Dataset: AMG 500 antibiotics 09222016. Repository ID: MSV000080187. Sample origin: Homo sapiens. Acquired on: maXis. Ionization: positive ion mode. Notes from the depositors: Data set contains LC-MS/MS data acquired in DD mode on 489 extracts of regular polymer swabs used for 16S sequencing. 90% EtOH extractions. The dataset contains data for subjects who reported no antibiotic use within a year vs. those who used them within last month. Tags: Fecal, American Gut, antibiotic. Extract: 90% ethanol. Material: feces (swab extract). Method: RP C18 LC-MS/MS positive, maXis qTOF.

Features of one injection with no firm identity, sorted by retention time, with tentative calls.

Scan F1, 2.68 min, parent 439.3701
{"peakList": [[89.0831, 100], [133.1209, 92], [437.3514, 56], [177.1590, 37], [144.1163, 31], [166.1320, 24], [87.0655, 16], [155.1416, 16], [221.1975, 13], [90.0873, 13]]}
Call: Small ions: 133.1209 C7H17O2+. Formula: undetermined. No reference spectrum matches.

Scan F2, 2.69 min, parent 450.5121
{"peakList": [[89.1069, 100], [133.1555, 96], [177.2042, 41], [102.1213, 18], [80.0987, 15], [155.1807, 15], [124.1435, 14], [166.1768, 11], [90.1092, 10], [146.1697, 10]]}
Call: Small ions: 89.1069 C4H13N2+. Formula: undetermined. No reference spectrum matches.

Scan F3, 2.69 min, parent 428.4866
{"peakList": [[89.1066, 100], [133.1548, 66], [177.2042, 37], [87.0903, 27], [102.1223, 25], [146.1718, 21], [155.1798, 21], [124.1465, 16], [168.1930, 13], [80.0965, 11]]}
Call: Small ions: 155.1798 C11H23+, 89.1066 C4H13N2+, 87.0903 C4H11N2+. Formula: undetermined. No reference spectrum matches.

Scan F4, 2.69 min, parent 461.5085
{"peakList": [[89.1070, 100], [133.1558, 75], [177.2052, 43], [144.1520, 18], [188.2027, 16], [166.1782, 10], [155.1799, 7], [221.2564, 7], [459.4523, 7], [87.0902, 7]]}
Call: Small ions: 155.1799 C11H23+, 89.1070 C4H13N2+. Formula: undetermined. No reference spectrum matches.

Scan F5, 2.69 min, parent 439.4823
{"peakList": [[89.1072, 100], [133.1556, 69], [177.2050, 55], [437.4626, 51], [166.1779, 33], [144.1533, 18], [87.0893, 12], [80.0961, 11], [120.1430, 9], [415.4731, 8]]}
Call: Small ions: 89.1072 C4H13N2+. Formula: undetermined. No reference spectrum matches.

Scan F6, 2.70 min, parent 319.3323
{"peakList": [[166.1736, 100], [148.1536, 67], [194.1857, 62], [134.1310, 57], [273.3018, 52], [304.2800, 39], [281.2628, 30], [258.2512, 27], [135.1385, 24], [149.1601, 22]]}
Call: Formula: undetermined. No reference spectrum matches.

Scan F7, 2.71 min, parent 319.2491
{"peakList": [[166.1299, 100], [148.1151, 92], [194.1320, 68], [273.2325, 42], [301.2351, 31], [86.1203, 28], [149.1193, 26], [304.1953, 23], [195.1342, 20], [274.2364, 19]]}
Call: Formula: undetermined. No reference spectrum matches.

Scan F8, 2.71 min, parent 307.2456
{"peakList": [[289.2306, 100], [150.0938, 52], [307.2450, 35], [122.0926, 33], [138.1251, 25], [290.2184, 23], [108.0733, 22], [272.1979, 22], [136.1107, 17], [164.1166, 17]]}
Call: Mass differences fit NH3 to 290.2184. Formula: undetermined. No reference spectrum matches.

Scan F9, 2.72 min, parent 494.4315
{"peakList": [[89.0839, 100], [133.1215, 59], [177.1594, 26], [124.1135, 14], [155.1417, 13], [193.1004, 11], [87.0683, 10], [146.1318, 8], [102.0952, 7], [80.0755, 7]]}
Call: Small ions: 133.1215 C7H17O2+. Candidate ion formulas, none certain: C29H56N3O3+ (score 0.36, explains 59%). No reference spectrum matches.

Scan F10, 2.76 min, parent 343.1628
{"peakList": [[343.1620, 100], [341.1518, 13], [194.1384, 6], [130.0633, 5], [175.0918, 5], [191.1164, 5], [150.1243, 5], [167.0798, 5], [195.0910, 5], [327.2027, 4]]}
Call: Ion C17H24N2NaO4+, likely [M+Na]+ of C17H24N2O4; structure open. This ion alone may not settle the call.

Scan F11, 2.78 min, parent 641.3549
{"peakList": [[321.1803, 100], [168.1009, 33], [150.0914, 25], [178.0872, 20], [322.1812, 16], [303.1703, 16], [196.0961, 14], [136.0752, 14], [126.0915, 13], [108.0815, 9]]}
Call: Tentative composition C34H49N4O8+. This ion alone may not settle the call.

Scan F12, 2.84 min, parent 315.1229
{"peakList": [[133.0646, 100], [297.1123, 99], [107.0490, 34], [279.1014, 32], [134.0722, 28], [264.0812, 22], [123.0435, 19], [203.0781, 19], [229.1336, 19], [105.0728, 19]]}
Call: Mass differences fit H2O to 297.1123, 2 H2O to 279.1014. Fragments: 297.1123 C18H17O4+, 279.1014 C18H15O3+, 133.0646 C9H9O+, 107.0490 C7H7O+. Ion C18H19O5+, likely [M+H]+ of C18H18O5; structure open.

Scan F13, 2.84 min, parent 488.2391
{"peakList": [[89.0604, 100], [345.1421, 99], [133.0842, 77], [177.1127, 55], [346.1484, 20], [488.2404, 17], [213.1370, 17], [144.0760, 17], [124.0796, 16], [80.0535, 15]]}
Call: Tentative composition C25H34N3O7+. This scan alone may not settle the call.

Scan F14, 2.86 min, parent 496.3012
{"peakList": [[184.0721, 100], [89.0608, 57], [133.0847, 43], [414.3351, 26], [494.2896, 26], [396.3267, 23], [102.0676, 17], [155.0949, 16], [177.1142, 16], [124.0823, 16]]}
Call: Fragment formulas: 184.0721 C5H15NO4P+, 133.0847 C6H13O3+, 89.0608 C4H9O2+. Tentative composition C23H47NO8P+. Class: Glycerophospholipids.

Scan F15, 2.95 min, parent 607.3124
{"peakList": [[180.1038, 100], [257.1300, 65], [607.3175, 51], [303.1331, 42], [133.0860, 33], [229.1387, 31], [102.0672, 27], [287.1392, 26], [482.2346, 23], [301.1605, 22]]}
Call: Tentative composition C33H43N4O7+. This scan alone may not settle the call.

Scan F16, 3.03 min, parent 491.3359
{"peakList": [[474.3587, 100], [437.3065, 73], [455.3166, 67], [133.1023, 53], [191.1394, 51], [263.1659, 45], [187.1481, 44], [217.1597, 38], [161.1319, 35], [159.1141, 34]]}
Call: Mass differences fit 2 H2O to 455.3166, 3 H2O to 437.3065. Fragments: 455.3166 C29H43O4+, 437.3065 C29H41O3+, 133.1023 C10H13+. Tentative composition C29H47O6+.

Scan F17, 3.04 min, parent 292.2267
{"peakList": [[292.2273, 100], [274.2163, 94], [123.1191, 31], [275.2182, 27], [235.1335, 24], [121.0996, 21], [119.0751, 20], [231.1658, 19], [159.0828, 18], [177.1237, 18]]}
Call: Mass differences fit H2O to 274.2163. The ion is C18H30NO2+. Some main peaks are unassigned, so the spectrum may be mixed.

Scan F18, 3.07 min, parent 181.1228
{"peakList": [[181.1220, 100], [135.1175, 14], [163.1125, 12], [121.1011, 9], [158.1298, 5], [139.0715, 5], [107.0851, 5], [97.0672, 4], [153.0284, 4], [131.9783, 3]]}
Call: Mass differences fit H2O to 163.1125, CH2O2 to 135.1175, C2H4O2 to 121.1011. Assigned ions: 163.1125 C11H15O+, 135.1175 C10H15+, 121.1011 C9H13+, 107.0851 C8H11+. Ion C11H17O2+, likely [M+H]+ of C11H16O2; structure open.

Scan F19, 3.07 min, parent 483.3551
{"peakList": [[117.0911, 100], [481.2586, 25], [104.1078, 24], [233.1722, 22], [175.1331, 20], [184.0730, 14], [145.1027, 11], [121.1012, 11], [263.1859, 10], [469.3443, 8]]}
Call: Main product ions: 263.1859 C13H27O5+, 175.1331 C9H19O3+, 121.1012 C9H13+, 117.0911 C6H13O2+. Tentatively PPG (8), CC(O)COC(C)COC(C)COC(C)COC(C)COC(C)COC(C)COC(C)CO (C24H50O9, [M+H]+).
Possible structures for C24H50O9 [M+H]+ (probability): PPG (8), CC(O)COC(C)COC(C)COC(C)COC(C)COC(C)COC(C)COC(C)CO, p=0.65; something else, p=0.35

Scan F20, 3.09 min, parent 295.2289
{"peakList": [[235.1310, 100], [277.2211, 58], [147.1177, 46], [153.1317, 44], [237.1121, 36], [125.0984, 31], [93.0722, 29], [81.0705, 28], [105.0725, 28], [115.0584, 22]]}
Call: Tentative composition C18H31O3+. This scan alone may not settle the call. Some main peaks are unassigned, so the spectrum may be mixed.

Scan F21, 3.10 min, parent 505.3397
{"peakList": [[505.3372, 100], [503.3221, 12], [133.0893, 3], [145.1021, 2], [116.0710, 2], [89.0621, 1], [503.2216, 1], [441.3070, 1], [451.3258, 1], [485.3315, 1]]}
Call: Mass differences fit HF to 485.3315. Small ions: 145.1021 C11H13+, 116.0710 C5H10NO2+. Formula: undetermined. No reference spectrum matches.

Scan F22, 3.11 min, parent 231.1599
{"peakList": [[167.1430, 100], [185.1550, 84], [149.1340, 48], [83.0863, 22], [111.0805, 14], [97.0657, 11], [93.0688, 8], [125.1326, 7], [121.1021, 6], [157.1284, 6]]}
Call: Mass differences fit CH2O2 to 185.1550, CH2O2 + H2O to 167.1430. Ion C12H23O4+, likely [M+H]+ of C12H22O4; structure open. This scan alone may not settle the call.
Possible structures for C12H22O4 [M+H]+ (probability): Dodecanedioic acid, O=C(O)CCCCCCCCCCC(=O)O, p=0.36; something else, p=0.64

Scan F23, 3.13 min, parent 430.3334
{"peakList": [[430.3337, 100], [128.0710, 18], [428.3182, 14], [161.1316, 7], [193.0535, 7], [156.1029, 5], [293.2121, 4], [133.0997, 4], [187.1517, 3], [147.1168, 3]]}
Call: Tentative composition C27H44NO3+. This scan alone may not settle the call.

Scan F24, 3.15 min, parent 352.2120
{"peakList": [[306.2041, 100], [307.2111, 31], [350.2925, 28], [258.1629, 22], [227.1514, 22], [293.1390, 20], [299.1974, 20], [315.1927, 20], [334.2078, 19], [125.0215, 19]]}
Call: Mass differences fit C3H9N to 293.1390. Fragment formulas: 306.2041 C18H28NO3+, 293.1390 C16H21O5+. The ion is C19H30NO5+.

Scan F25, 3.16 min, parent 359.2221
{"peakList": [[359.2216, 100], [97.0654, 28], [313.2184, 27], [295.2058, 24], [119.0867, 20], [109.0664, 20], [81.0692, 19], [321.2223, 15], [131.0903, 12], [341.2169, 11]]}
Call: Mass differences fit CH2O2 to 313.2184, CH2O2 + H2O to 295.2058. Small ions: 119.0867 C9H11+, 97.0654 C6H9O+. Formula: undetermined. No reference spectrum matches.

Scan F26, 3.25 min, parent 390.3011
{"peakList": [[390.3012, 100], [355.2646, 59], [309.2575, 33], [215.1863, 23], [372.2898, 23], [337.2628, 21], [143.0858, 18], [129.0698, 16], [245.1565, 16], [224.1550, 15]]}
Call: Mass differences fit H2O to 372.2898, H2O + NH3 to 355.2646. Peaks explained: 372.2898 C24H38NO2+, 355.2646 C24H35O2+, 309.2575 C23H33+. Tentative composition C24H40NO3+.

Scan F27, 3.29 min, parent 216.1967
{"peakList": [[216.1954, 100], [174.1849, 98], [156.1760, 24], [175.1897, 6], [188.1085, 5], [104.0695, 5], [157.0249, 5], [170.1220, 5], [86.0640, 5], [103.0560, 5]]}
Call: Mass differences fit C2H4O2 to 156.1760. Ion C12H26NO2+, likely [M+H]+ of C12H25NO2; structure open. This scan alone may not settle the call.
Possible structures for C12H25NO2 [M+H]+ (probability): CC(=O)NCCCCCCCCCCO (in silico), p=0.12; CCCCCCCCN(CCO)C(C)=O (in silico), p=0.03; something else, p=0.85

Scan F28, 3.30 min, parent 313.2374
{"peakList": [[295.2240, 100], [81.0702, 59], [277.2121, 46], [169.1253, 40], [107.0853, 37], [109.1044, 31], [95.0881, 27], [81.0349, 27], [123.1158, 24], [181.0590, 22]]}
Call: Small ions: 107.0853 C8H11+, 81.0702 C6H9+. Formula: undetermined. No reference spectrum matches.

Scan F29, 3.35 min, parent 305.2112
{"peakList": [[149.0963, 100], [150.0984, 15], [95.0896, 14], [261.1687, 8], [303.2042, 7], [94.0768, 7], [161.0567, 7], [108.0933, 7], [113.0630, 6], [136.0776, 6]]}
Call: Ion C19H29O3+, likely [M+H]+ of C19H28O3; structure open.

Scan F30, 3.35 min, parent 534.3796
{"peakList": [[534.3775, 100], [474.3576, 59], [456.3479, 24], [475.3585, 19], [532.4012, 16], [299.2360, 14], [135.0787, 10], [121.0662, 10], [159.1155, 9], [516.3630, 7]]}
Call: Mass differences fit C2H4O2 to 474.3576. Peaks explained: 474.3576 C29H48NO4+, 456.3479 C29H46NO3+, 299.2360 C21H31O+. Tentative composition C31H52NO6+.

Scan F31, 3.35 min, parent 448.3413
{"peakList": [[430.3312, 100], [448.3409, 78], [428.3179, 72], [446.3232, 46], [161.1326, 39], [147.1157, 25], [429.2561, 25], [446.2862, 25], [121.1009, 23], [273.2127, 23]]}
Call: Mass differences fit H2O to 430.3312. Fragments: 430.3312 C27H44NO3+, 161.1326 C12H17+. The ion is C27H46NO4+.

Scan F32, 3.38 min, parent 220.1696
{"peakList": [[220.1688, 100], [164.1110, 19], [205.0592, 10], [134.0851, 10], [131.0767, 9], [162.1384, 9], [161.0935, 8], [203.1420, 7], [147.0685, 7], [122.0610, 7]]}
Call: Mass differences fit NH3 to 203.1420. Fragment formulas: 203.1420 C14H19O+, 122.0610 C7H8NO+. Ion C14H22NO+, likely [M+H]+ of C14H21NO; structure open.

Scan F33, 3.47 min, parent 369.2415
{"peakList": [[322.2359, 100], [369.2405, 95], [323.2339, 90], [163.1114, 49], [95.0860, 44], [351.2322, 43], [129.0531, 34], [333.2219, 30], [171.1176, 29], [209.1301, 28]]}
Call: Mass differences fit H2O to 351.2322, 2 H2O to 333.2219. Tentative composition C24H33O3+. This scan alone may not settle the call.

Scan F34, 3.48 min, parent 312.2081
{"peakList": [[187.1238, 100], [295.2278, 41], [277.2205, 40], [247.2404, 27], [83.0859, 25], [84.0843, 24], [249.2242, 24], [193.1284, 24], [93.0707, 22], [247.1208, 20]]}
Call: Small ions: 93.0707 C7H9+, 83.0859 C6H11+. Formula: undetermined. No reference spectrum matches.
